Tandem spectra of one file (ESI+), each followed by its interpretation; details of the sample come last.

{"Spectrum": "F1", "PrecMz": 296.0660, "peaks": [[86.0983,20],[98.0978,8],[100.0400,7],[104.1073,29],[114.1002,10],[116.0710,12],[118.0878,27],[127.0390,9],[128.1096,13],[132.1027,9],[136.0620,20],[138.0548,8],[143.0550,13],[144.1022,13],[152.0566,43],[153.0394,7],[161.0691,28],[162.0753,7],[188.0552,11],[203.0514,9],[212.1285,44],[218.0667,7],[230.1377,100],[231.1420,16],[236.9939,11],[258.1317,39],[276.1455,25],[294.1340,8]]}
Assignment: Best ion formula, uncertain: C8H20KNO6P+. This ion alone may not settle the call. Much of the strong signal is not assigned to this ion. It comes off at 15 s.

{"Spectrum": "F2", "PrecMz": 132.1018, "peaks": [[69.0723,8],[73.0670,6],[84.0458,21],[84.0823,7],[85.0481,4],[86.0974,100,"C5H12N+ (loss of CH2O2)"],[87.1004,10]]}
Assignment: Best ion formula, uncertain: C6H14NO2+. This spectrum alone may not be enough to confirm it. It comes off at 21 s.
Ranked candidates for C6H13NO2 [M+H]+: Leucine, CC(C)CC(N)C(=O)O (0.07); Norleucine, CCCCC(N)C(=O)O (0.05); something else (0.88)

{"Spectrum": "F3", "PrecMz": 365.1919, "peaks": [[120.0805,21,"C8H10N+"],[122.0599,30,"C7H8NO+"],[126.0549,13,"C6H8NO2+"],[127.0389,9,"C6H7O3+"],[132.1020,22,"C6H14NO2+"],[144.0798,12,"C10H10N+"],[146.0594,31,"C9H8NO+"],[152.0710,22,"C8H10NO2+"],[154.0868,25,"C8H12NO2+"],[156.0787,9],[164.1051,8],[166.0865,10,"C9H12NO2+"],[170.0808,30,"C8H12NO3+"],[184.0744,7,"C12H10NO+"],[188.0709,100,"C11H10NO2+"],[188.0881,56],[203.1386,10,"C9H19N2O3+"],[210.1126,12],[212.1272,13,"C11H18NO3+"],[230.0815,50],[230.1383,12,"C11H20NO4+"],[235.1431,34,"C13H19N2O2+"],[281.1496,83,"C14H21N2O4+ (loss of CH8O4)"],[282.1540,8],[283.1640,8,"C14H23N2O4+ (loss of CH6O4)"],[311.1613,16,"C15H23N2O5+ (loss of 3 H2O)"],[329.1707,20,"C15H25N2O6+ (loss of 2 H2O)"],[350.1237,10]]}
Assignment: Likely formula C15H28N2O8 ([M+H]+, ion C15H29N2O8+). Class: Carboxylic acids and derivatives. It comes off at 32 s.
Ranked candidates for C15H28N2O8 [M+H]+: CC(C)CC(NC(=O)C(C)NCC(=O)C(O)C(O)C(O)CO)C(=O)O (in silico) (0.08); CC(C)CC(NC(=O)C(C)NC(C=O)C(O)C(O)C(O)CO)C(=O)O (in silico) (0.04); something else (0.88)

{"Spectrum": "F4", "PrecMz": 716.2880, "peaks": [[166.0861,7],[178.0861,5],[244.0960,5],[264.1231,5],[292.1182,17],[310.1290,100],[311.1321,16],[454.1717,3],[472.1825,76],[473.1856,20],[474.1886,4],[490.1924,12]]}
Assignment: Ranked ion formulas (unconfirmed): C29H51NO17P+ (score 0.23, explains 100%). It comes off at 34 s.

{"Spectrum": "F5", "PrecMz": 513.2297, "peaks": [[108.0433,4],[127.0400,5,"C6H7O3+"],[132.1015,6,"C6H14NO2+"],[138.0558,3],[140.0703,7,"C7H10NO2+"],[143.1178,9,"C7H15N2O+"],[189.1234,10,"C8H17N2O3+"],[221.1280,24,"C12H17N2O2+"],[222.1302,3],[227.1014,5,"C10H15N2O4+"],[267.1341,100,"C13H19N2O4+"],[268.1366,13],[279.1329,4],[297.1448,16],[315.1559,17,"C14H23N2O6+"],[316.1584,4],[333.1676,7,"C14H25N2O7+"],[354.1566,5,"C17H24NO7+"],[477.2100,3],[511.1949,4]]}
Assignment: Likely formula C20H36N2O13 ([M+H]+, ion C20H37N2O13+). It comes off at 34 s.

{"Spectrum": "F6", "PrecMz": 453.1987, "peaks": [[84.0458,5],[116.0708,43,"C5H10NO2+"],[127.0395,4],[147.0440,23,"C9H7O2+"],[181.0974,13,"C9H13N2O2+"],[209.0914,14,"C10H13N2O3+"],[227.1029,100,"C10H15N2O4+"],[228.1056,10],[230.1370,8],[258.1327,3],[276.1404,9,"C19H18NO+"],[451.2048,4]]}
Assignment: Best ion formula, uncertain: C20H29N4O8+. It comes off at 35 s.

{"Spectrum": "F7", "PrecMz": 527.2458, "peaks": [[122.0608,9,"C7H8NO+"],[127.0379,8,"C6H7O3+"],[130.0652,7,"C9H8N+"],[132.1024,12,"C6H14NO2+"],[145.0513,7],[154.0865,15,"C8H12NO2+"],[156.0795,7],[188.0710,38,"C11H10NO2+"],[203.1385,13,"C9H19N2O3+"],[205.0975,9,"C11H13N2O2+"],[210.1124,9,"C11H16NO3+"],[229.0973,28,"C13H13N2O2+"],[230.0809,17,"C13H12NO3+"],[235.1440,15,"C13H19N2O2+"],[258.1266,8,"C19H16N+"],[262.1075,8,"C14H16NO4+"],[276.1340,10,"C16H20O4+•"],[280.1187,23,"C14H18NO5+"],[281.1495,100,"C14H21N2O4+"],[282.1519,20],[311.1601,16],[329.1714,20,"C15H25N2O6+"],[331.1281,7],[332.1133,17],[347.1814,11,"C15H27N2O7+"],[349.1401,17],[350.1267,10,"C10H24NO12+"],[491.2232,7,"C21H35N2O11+ (loss of 2 H2O)"]]}
Assignment: Best ion formula, uncertain: C21H39N2O13+. A better scan would help confirm this. It comes off at 37 s.

{"Spectrum": "F8", "PrecMz": 539.2447, "peaks": [[116.0713,13,"C5H10NO2+"],[150.0909,14,"C9H12NO+"],[180.1015,7,"C10H14NO2+"],[184.0953,4],[196.0970,6,"C10H14NO3+"],[198.1123,13,"C10H16NO3+"],[199.1193,11],[201.1225,5,"C9H17N2O3+"],[214.1081,22,"C10H16NO4+"],[215.1389,20,"C10H19N2O3+"],[216.1236,31,"C10H18NO4+"],[293.1499,100,"C15H21N2O4+"],[294.1529,16],[297.1447,25,"C14H21N2O5+"],[323.1597,12],[324.1650,4],[327.1576,5],[341.1715,42,"C16H25N2O6+"],[342.1733,7],[359.1813,33,"C16H27N2O7+"],[360.1851,7],[378.1773,26,"C16H28NO9+"],[379.1829,6],[503.2244,40,"C22H35N2O11+ (loss of 2 H2O)"],[504.2230,10],[521.2342,15,"C22H37N2O12+ (loss of H2O)"],[522.2375,4],[539.2417,6,"C22H39N2O13+ precursor"]]}
Assignment: Likely formula C22H38N2O13 ([M+H]+, ion C22H39N2O13+). It comes off at 37 s.

{"Spectrum": "F9", "PrecMz": 248.0588, "peaks": [[70.0667,4],[80.0513,4],[98.0606,10,"C5H8NO+"],[112.0217,19,"C5H6NS+"],[130.0632,3],[132.0455,7,"C8H6NO+"],[132.0815,9,"C9H10N+"],[136.0637,3],[138.0366,35,"C7H8NS+"],[139.0411,3],[142.0653,4],[144.0666,14,"C6H10NO3+"],[156.0485,14,"C7H10NOS+ (loss of C2H4O4)"],[157.0512,4],[158.0278,20,"C6H8NO2S+ (loss of C3H6O3)"],[158.0591,5],[160.0759,19],[161.0764,3],[174.1010,4],[184.0431,100,"C8H10NO2S+ (loss of CH2O2 + H2O)"],[185.0477,6],[186.0370,3],[201.1027,4],[202.0531,6,"C8H12NO3S+ (loss of CH2O2)"],[230.0472,13,"C9H12NO4S+ (loss of H2O)"]]}
Assignment: Best ion formula, uncertain: C9H14NO5S+. Class: Carboxylic acids and derivatives. It comes off at 38 s.

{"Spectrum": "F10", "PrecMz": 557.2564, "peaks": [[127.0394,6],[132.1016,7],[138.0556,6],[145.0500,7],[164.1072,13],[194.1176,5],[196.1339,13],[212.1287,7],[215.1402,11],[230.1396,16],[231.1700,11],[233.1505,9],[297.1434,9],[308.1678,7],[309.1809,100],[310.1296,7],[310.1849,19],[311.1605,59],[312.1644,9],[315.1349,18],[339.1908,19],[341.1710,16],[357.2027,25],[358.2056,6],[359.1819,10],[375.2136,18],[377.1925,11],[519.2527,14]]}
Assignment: Best ion formula, uncertain: C22H41N2O14+. This ion alone may not settle the call. It comes off at 39 s.

{"Spectrum": "F11", "PrecMz": 371.2297, "peaks": [[70.0678,10],[84.0450,15,"C4H6NO+"],[84.0815,27,"C5H10N+"],[86.0973,34,"C5H12N+"],[97.0295,10,"C5H5O2+"],[110.0720,21,"C5H8N3+"],[111.0438,10,"C6H7O2+"],[127.0417,10],[129.0658,36,"C5H9N2O2+"],[129.1018,45,"C6H13N2O+"],[130.0865,74,"C6H12NO2+"],[136.0763,9,"C8H10NO+"],[147.1119,65,"C6H15N2O2+"],[164.0698,12,"C9H10NO2+"],[173.0946,10,"C10H11N3+•"],[183.1115,14,"C9H15N2O2+"],[187.1065,11,"C8H15N2O3+"],[188.0725,10],[192.0646,29,"C10H10NO3+"],[196.0979,10,"C10H14NO3+"],[197.1276,100,"C10H17N2O2+"],[198.1315,14],[226.1115,18,"C14H14N2O+•"],[227.1035,13,"C10H15N2O4+"],[229.1157,12],[260.1964,12,"C12H26N3O3+"],[369.1681,9],[371.2298,95,"C17H31N4O5+ precursor"]]}
Assignment: Best ion formula, uncertain: C17H31N4O5+. A better scan would help confirm this. It comes off at 41 s.
Ranked candidates: Pyroglutamylisoleucyllysine, CCC(C)C(NC(=O)C1CCC(=O)N1)C(=O)NC(CCCCN)C(=O)O as [M+H]+ (0.14); PyroGlu-Leu-Lys, CC(C)CC(NC(=O)C1CCC(=O)N1)C(=O)NC(CCCCN)C(=O)O as [M+H]+ (0.05); glutamylisoleucyllysine, CCC(C)C(NC(=O)C(N)CCC(=O)O)C(=O)NC(CCCCN)C(=O)O as [M+H-H2O]+ (0.03); glutamylleucyllysine, CC(C)CC(NC(=O)C(N)CCC(=O)O)C(=O)NC(CCCCN)C(=O)O as [M+H-H2O]+ (0.03); something else (0.75)

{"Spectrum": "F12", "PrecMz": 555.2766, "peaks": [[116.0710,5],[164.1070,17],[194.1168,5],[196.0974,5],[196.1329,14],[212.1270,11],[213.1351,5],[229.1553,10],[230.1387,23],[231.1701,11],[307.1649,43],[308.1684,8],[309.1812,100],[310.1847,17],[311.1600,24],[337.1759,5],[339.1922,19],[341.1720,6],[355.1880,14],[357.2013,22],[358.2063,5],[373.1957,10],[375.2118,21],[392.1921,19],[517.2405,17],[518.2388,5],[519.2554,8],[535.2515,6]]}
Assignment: Precursor loses C6H12O6 to 375.2118, C12H20O10 to 231.1701. It comes off at 41 s.

{"Spectrum": "F13", "PrecMz": 222.1126, "peaks": [[84.0806,10,"C5H10N+"],[91.0550,12,"C7H7+"],[103.0536,13,"C8H7+"],[105.0689,20,"C8H9+"],[110.0708,12],[111.0064,16],[117.0555,16,"C5H9O3+"],[118.0659,36,"C8H8N+"],[119.0722,100,"C8H9N+•"],[120.0807,23,"C8H10N+"],[129.0185,12],[129.0686,12],[130.0650,17,"C9H8N+ (loss of C3H8O3)"],[131.0023,12],[131.0710,14,"C6H11O3+ (loss of C6H5N)"],[133.0500,12],[136.0735,11],[137.1060,11],[139.0000,32],[143.0722,27,"C10H9N+•"],[146.0617,15],[157.0518,12,"C10H7NO+•"],[158.0968,92,"C11H12N+ (loss of CH2O2 + H2O)"],[174.0932,16],[176.0726,10],[176.1071,99,"C11H14NO+ (loss of CH2O2)"],[178.0881,11],[222.1135,25,"C12H16NO3+ precursor"]]}
Assignment: [M+H]+ of C12H15NO3; best candidate, uncertain: 2-(2-oxopropylamino)-3-phenylpropanoic acid, CC(=O)CNC(Cc1ccccc1)C(=O)O. It comes off at 42 s.
Ranked candidates for C12H15NO3 [M+H]+: 2-(2-oxopropylamino)-3-phenylpropanoic acid, CC(=O)CNC(Cc1ccccc1)C(=O)O (0.65); something else (0.35)

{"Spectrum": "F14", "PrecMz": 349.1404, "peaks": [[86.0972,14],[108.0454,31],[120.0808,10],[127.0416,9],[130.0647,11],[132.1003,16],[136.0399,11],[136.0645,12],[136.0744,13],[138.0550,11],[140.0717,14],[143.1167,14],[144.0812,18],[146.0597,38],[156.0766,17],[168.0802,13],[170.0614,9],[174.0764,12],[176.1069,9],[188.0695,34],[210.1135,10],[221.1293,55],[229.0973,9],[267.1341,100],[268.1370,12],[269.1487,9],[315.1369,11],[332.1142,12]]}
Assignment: Precursor loses NH3 to 332.1142, C8H13NO5 to 146.0597. Small ions: 144.0812 C10H10N+, 140.0717 C7H10NO2+, 130.0647 C9H8N+, 120.0808 C8H10N+, 108.0454 C6H6NO+, 86.0972 C5H12N+. It comes off at 43 s.

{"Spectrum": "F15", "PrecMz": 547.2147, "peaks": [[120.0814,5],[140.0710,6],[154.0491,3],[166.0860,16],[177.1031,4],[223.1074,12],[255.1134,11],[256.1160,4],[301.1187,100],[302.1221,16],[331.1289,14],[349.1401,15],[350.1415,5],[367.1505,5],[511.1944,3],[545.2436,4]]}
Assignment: Best ion formula, uncertain: C23H35N2O13+. This ion alone may not settle the call. It comes off at 48 s.

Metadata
Source given for the study: food fermentation metagenome
Mass spectrometer: maXis
Study design: Beverage samples (teas, coffees, juices, sodas, milks, beers, wines, fermented drinks) were profiled by untargeted LC-MS/MS after ethanol extraction. The study catalogues food metabolomes for a food ontology; there is no treatment design.
Preparation in this study: Standard ethanol extraction; C18 reversed-phase UHPLC; Bruker maXis Impact QTOF, positive mode data-dependent MS/MS.
Beverage type: grain/grass
Extract: ethanol
Method: C18 UHPLC, positive mode, maXis Impact
Material: pumpkin beer home brew AS sample
Data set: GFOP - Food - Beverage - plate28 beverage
